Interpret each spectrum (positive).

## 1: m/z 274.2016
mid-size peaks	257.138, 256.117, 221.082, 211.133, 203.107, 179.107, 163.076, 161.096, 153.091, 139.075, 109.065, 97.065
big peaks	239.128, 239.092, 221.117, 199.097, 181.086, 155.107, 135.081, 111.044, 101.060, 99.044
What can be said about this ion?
Composition C14H28NO4+; not identified further. RT = 221 s

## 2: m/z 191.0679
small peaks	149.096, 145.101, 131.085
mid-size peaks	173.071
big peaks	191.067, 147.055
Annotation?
Composition C9H12NaO3+; not identified further. This ion alone may not settle the call. RT = 218 s

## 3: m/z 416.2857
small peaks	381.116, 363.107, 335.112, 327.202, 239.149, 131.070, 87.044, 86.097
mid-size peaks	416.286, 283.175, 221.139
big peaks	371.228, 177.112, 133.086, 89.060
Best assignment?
Ion C18H42NO9+, likely [M+NH4]+ of C18H38O9; structure open. Class: Organooxygen compounds. (p = 0.83). RT = 218 s.
Peak assignments: 416.286 C18H42NO9+ precursor | 371.228 C16H35O9+ (C2H7N lost) | 327.202 C14H31O8+ (C4H11NO lost) | 283.175 C12H27O7+ (C6H15NO2 lost) | 221.139 C10H21O5+ (C8H21NO4 lost) | 177.112 C8H17O4+ | 89.060 C4H9O2+ | 87.044 C4H7O2+
Ranked candidates for C18H38O9 [M+NH4]+: 3,6,9,12,15,18,21,24-octaoxahexacosan-1-ol, CCOCCOCCOCCOCCOCCOCCOCCOCCO 41% | other 59%

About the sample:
Source given for the study: environmental samples
Acquired on: Q Exactive
Preparation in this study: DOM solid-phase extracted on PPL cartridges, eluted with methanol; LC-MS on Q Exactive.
Setting: water depth 2 m
Extract: PPL solid-phase extraction, methanol
Material: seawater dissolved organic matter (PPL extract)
Dataset: DOM - Patagonia Fjord
Keywords: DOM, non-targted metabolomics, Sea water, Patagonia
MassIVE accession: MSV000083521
